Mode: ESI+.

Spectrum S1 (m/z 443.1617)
peaks = [(85.0630, 4, "C5H9O+"), (86.0948, 7, "C5H12N+"), (97.0643, 4, "C6H9O+"), (110.0720, 5), (120.0802, 8, "C8H10N+"), (124.0753, 6, "C7H10NO+"), (132.0472, 8, "C5H10NOS+"), (136.0747, 5, "C8H10NO+"), (142.0838, 20, "C7H12NO2+"), (159.0577, 33, "C6H11N2OS+"), (160.0580, 5, "C6H10NO4+"), (175.0528, 7), (183.0427, 10), (184.0952, 15, "C9H14NO3+"), (185.1651, 6), (243.1136, 13), (261.1254, 69, "C11H21N2O3S+"), (262.1319, 10), (263.1242, 5, "C15H19O4+"), (313.1060, 8), (327.1696, 5), (345.1825, 100, "C16H29N2O4S+ (loss of H3PO4)"), (346.1890, 19), (347.1818, 8), (354.1311, 6), (355.1179, 8), (425.2055, 10), (441.2066, 5)]
-> Likely formula C16H31N2O8PS ([M+H]+, ion C16H32N2O8PS+). Class: Carboxylic acids and derivatives. RT 3.5 min.

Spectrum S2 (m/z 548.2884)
peaks = [(86.0950, 6, "C5H12N+"), (116.0689, 15, "C5H10NO2+"), (120.0793, 7, "C8H10N+"), (136.0742, 100, "C8H10NO+"), (137.0784, 10), (146.0801, 20, "C6H12NO3+"), (159.0893, 7), (239.1742, 7), (254.1181, 10, "C13H20NO2S+"), (259.1635, 23), (263.1375, 18), (267.1751, 7), (269.1273, 91), (270.1287, 16), (287.1574, 12), (298.1065, 10), (311.1371, 37), (315.1327, 48), (316.1391, 16, "C11H26NO7S+"), (333.2260, 7), (339.1324, 12), (357.1431, 70), (358.1460, 23), (385.1375, 42), (386.1414, 10), (433.1788, 7), (461.1719, 28), (462.1727, 14, "C20H32NO9S+ (loss of C6H14)")]
-> Likely formula C26H45NO9S ([M+H]+, ion C26H46NO9S+). Class: Steroids and steroid derivatives. This scan alone may not settle the call. RT 3.5 min.

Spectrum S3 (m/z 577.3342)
peaks = [(72.0798, 11, "C4H10N+"), (86.0957, 11, "C5H12N+"), (120.0788, 100, "C8H10N+"), (121.0837, 14), (129.0636, 9, "C5H9N2O2+"), (136.0741, 9, "C8H10NO+"), (143.1165, 63, "C7H15N2O+"), (159.0891, 9, "C10H11N2+"), (171.1113, 77, "C8H15N2O2+"), (172.1140, 16), (177.0997, 40, "C10H13N2O+"), (205.0943, 25, "C11H13N2O2+"), (227.1764, 15, "C17H23+"), (242.1470, 20, "C11H20N3O3+"), (245.1640, 16, "C15H21N2O+"), (248.1371, 14, "C13H18N3O2+"), (256.1279, 19, "C11H18N3O4+"), (273.1600, 15, "C21H21+"), (276.1317, 50, "C14H18N3O3+"), (279.1702, 41), (280.1728, 11), (298.2171, 9), (299.1707, 26), (336.1917, 11), (344.1930, 11, "C19H26N3O3+"), (347.1700, 14, "C17H23N4O4+"), (407.2275, 10), (418.2439, 22)]
-> Likely formula C28H44N6O7 ([M+H]+, ion C28H45N6O7+). RT 3.6 min.

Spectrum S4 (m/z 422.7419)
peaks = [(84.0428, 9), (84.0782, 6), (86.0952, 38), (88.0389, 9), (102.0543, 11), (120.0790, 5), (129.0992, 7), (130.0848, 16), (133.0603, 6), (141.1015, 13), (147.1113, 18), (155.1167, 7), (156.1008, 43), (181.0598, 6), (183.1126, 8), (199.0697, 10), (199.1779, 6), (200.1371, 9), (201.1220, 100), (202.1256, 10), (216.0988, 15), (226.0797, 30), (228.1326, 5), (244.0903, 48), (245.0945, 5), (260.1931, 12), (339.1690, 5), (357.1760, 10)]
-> Small ions: 102.0543 C4H8NO2+, 88.0389 C3H6NO2+, 86.0952 C5H12N+. Often a marker: 86.0952 (leucine or isoleucine immonium); isomers are possible. RT 3.3 min.

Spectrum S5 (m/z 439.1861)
peaks = [(72.0811, 5, "C4H10N+"), (84.0804, 8, "C5H10N+"), (110.0699, 5), (116.0685, 7, "C5H10NO2+"), (120.0795, 9, "C8H10N+"), (147.0428, 11, "C9H7O2+"), (201.0536, 64, "C12H9O3+"), (202.0590, 19), (204.0980, 14, "C12H14NO2+"), (206.1135, 12), (256.0587, 41, "C14H10NO4+"), (257.0634, 8), (263.0692, 5, "C17H11O3+"), (264.0672, 4), (265.0861, 10), (277.1894, 5), (291.0629, 21, "C18H11O4+"), (292.0667, 7), (296.1098, 12, "C14H18NO6+"), (297.1103, 11, "C18H17O4+"), (298.1108, 11), (309.1144, 8), (323.0901, 100, "C19H15O5+"), (324.0950, 30), (394.1640, 7, "C23H24NO5+ (loss of CH3NO)"), (422.1591, 31, "C24H24NO6+ (loss of NH3)"), (423.1609, 9), (439.1863, 16, "C24H27N2O6+ (precursor)")]
-> Likely formula C24H26N2O6 ([M+H]+, ion C24H27N2O6+). RT 3.2 min.

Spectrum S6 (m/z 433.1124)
peaks = [(86.0952, 3), (120.0777, 3), (137.0575, 3), (145.0267, 2), (145.0624, 2), (146.0336, 3), (189.0526, 2), (215.0701, 2), (217.0486, 7, "C12H9O4+"), (271.0587, 100, "C15H11O5+"), (272.0623, 18), (283.0572, 7, "C16H11O5+"), (284.0665, 3), (290.0829, 3), (291.0654, 5, "C11H15O9+"), (297.0752, 3), (313.0708, 10), (320.1264, 3), (323.0914, 3), (337.0705, 4), (338.0745, 2), (343.0784, 3), (348.1225, 16), (349.1256, 3), (388.1224, 2), (397.0914, 3), (415.0994, 3), (419.1972, 6)]
-> Tentative composition C21H21O10+. Class: Flavonoids. RT 3.3 min.

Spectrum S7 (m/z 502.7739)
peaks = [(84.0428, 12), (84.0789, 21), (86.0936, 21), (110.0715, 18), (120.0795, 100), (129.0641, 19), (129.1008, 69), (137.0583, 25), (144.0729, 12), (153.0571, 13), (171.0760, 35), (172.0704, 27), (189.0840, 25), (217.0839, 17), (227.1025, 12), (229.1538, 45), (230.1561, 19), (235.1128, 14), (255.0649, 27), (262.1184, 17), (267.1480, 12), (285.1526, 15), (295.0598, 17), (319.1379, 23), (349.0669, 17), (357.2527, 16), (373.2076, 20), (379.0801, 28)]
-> Small ions: 84.0789 C5H10N+. Often a marker: 84.0789 (lysine or pipecolate immonium); isomers are possible. RT 3.3 min.

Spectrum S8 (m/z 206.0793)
peaks = [(118.0628, 4), (128.0477, 68, "C9H6N+ (loss of C2H6O3)"), (129.0517, 4), (132.0427, 17, "C8H6NO+ (loss of C3H6O2)"), (146.0582, 100, "C9H8NO+ (loss of C2H4O2)"), (147.0618, 5)]
-> Tentatively Methyl oxindole-3-acetate, COC(=O)CC1C(=O)Nc2ccccc21 (C11H11NO3, [M+H]+). Class: Indoles and derivatives. RT 3.4 min.
Ranked candidates for C11H11NO3 [M+H]+: Methyl oxindole-3-acetate, COC(=O)CC1C(=O)Nc2ccccc21 0.70; 2-(4-oxo-2,3-dihydro-1H-quinolin-2-yl)acetic acid, O=C(O)CC1CC(=O)c2ccccc2N1 0.04; something else 0.26

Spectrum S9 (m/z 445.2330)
peaks = [(72.0798, 7, "C4H10N+"), (137.0581, 73, "C8H9O2+"), (138.0614, 7), (179.0690, 17, "C10H11O3+"), (250.1425, 100, "C14H20NO3+"), (251.1460, 17), (267.1689, 58), (268.1721, 10), (445.2324, 5, "C24H33N2O6+ (precursor)")]
-> Tentatively JBIR-94, COc1cc(CCC(=O)NCCCCNC(=O)CCc2ccc(O)c(OC)c2)ccc1O (C24H32N2O6, [M+H]+). Class: Phenols. RT 3.7 min.
Ranked candidates for C24H32N2O6 [M+H]+: JBIR-94, COc1cc(CCC(=O)NCCCCNC(=O)CCc2ccc(O)c(OC)c2)ccc1O 0.69; something else 0.31

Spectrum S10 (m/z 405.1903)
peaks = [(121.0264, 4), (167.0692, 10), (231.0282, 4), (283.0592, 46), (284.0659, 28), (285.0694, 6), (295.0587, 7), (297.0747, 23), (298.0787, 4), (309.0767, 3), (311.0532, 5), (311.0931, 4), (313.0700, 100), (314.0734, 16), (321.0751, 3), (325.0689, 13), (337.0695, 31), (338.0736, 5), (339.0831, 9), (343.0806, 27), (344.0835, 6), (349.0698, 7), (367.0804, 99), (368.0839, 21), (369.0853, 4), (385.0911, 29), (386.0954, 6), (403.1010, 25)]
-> Likely formula C22H28O7 ([M+H]+, ion C22H29O7+). Much of the strong signal is not assigned to this ion. RT 3.5 min.

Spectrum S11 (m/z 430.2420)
peaks = [(84.0808, 12, "C5H10N+ tetrahydropyridinium (piperidine type)"), (86.0942, 7, "C5H12N+"), (107.0462, 9), (115.0373, 14, "C5H7O3+"), (120.0797, 21, "C8H10N+"), (123.1149, 12, "C9H15+"), (124.0745, 6, "C7H10NO+"), (128.1056, 8, "C7H14NO+"), (130.0616, 12), (136.0735, 7, "C8H10NO+"), (139.1104, 7, "C9H15O+"), (145.1363, 9), (159.0635, 45, "C7H11O4+"), (160.0656, 8), (175.0841, 15), (176.0721, 9), (176.0896, 8, "C7H14NO4+"), (179.0314, 8, "C9H7O4+"), (216.1207, 100, "C10H18NO4+"), (217.1267, 12), (228.0610, 17), (234.1207, 7), (255.1086, 10), (271.0577, 62), (273.1230, 59), (274.1196, 6), (283.0645, 8), (430.2436, 13, "C21H36NO8+ (precursor)")]
-> Likely COC(=O)CCC(=O)OCCN1C(C)(C)CC(OC(=O)CCC(=O)OC)CC1(C)C (C21H35NO8, [M+H]+). This scan alone may not settle the call. RT 3.4 min.
Ranked candidates for C21H35NO8 [M+H]+: COC(=O)CCC(=O)OCCN1C(C)(C)CC(OC(=O)CCC(=O)OC)CC1(C)C 0.73; something else 0.27

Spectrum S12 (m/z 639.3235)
peaks = [(116.0690, 35, "C5H10NO2+"), (120.0791, 28, "C8H10N+"), (200.0906, 15, "C9H14NO4+"), (215.1390, 12), (218.1006, 28, "C9H16NO5+"), (236.1110, 21, "C9H18NO6+"), (251.1386, 25), (261.1211, 11, "C14H17N2O3+"), (263.1376, 100, "C14H19N2O3+"), (264.1412, 20), (265.1522, 41, "C14H21N2O3+"), (269.1483, 20), (279.1314, 35, "C14H19N2O4+"), (293.1480, 43), (295.1638, 73), (296.1660, 15), (297.1422, 22, "C14H21N2O5+"), (313.1743, 55), (323.1587, 56), (331.1853, 45), (341.1702, 35), (359.1789, 22), (426.1990, 13), (440.2148, 28), (470.2272, 28, "C18H36N3O11+"), (488.2357, 11, "C25H34N3O7+"), (555.2806, 14), (585.2913, 15)]
-> Likely formula C30H46N4O11 ([M+H]+, ion C30H47N4O11+). Class: Carboxylic acids and derivatives. This scan alone may not settle the call. RT 3.3 min.
Ranked candidates for C30H46N4O11 [M+H]+: CC(C)CC(NC(=O)C(NCC(=O)C(O)C(O)C(O)CO)C(C)O)C(=O)NC(Cc1ccccc1)C(=O)N1CCCC1C(=O)O (in silico) 0.15; something else 0.85

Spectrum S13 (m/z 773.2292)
peaks = [(167.0681, 66, "C9H11O3+"), (168.0719, 18), (207.0628, 100, "C11H11O4+"), (209.0792, 71, "C11H13O4+"), (210.0822, 13), (229.1178, 15, "C15H17O2+"), (290.1490, 14), (325.0676, 18, "C18H13O6+"), (329.1454, 20), (337.0711, 38, "C12H17O11+"), (345.1823, 15, "C24H25O2+"), (349.0696, 14), (367.0792, 16, "C20H15O7+"), (379.0786, 21, "C21H15O7+"), (391.0799, 44), (409.0925, 30, "C15H21O13+"), (430.2295, 62), (533.1433, 17), (545.1448, 19, "C23H29O15+"), (587.1536, 22, "C25H31O16+"), (617.1689, 39, "C26H33O17+"), (635.1749, 21), (653.1882, 27), (660.3358, 17), (683.1959, 21, "C34H35O15+ (loss of C3H6O3)"), (737.2043, 21, "C37H37O16+ (loss of 2 H2O)"), (738.2071, 13), (755.2195, 14)]
-> Likely formula C37H40O18 ([M+H]+, ion C37H41O18+). This scan alone may not settle the call. RT 3.4 min.
Ranked candidates for C37H40O18 [M+H]+: COc1cc(CCC(=O)OC2C(c3c(O)c(C4OC(CO)C(O)C(O)C4O)c(O)c4c(=O)cc(-c5ccc(O)cc5)oc34)OCC(O)C2O)cc(OC)c1O (in silico) 0.12; COc1cc(CCC(=O)OC2C(c3c(O)c(C4OCC(O)C(O)C4O)c(O)c4c(=O)cc(-c5ccc(O)cc5)oc34)OC(CO)C(O)C2O)cc(OC)c1O (in silico) 0.03; something else 0.85

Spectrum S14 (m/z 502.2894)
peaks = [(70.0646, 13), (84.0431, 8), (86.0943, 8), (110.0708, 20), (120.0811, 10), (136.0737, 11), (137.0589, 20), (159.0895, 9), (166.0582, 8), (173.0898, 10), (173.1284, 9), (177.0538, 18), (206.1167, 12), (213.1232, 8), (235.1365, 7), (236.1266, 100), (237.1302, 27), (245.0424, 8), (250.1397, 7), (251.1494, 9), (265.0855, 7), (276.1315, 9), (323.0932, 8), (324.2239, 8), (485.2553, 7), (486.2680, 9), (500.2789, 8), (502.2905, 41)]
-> Small ions: 86.0943 C5H12N+, 70.0646 C4H8N+. RT 3.2 min.

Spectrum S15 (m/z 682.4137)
peaks = [(86.0952, 6, "C5H12N+"), (115.0476, 6), (130.0632, 5, "C9H8N+"), (136.0728, 16), (185.0888, 4), (187.0884, 13), (206.1153, 4), (246.1220, 33, "C13H16N3O2+"), (247.1252, 7), (249.1596, 13), (270.1412, 6), (272.1676, 4), (274.1174, 100), (275.1205, 15), (277.1532, 7), (278.1556, 4), (279.0930, 5), (284.1553, 13), (285.1630, 5), (296.1216, 11), (310.2104, 4), (387.2047, 21, "C13H31N4O9+"), (388.1976, 5), (397.2410, 18), (409.2079, 5, "C19H29N4O6+"), (496.3131, 11), (497.3164, 6), (682.4081, 5, "C32H56N7O9+ (precursor)")]
-> Likely formula C32H55N7O9 ([M+H]+, ion C32H56N7O9+). This scan alone may not settle the call. RT 3.3 min.

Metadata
Organism: Mus musculus
Instrument: maXis
Study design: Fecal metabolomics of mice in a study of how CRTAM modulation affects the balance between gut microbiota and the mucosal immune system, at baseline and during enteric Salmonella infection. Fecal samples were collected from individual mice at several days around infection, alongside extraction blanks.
Health: unhealthy (Salmonella infected)
Material: feces
Extract: 50% methanol
Method: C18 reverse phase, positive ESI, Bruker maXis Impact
Time: day 15
Treatment: Salmonella infection
Sex: female
Data set: SEED - Mouse Fecal Samples
Tags: mouse, fecal, CMI, SEED
Repository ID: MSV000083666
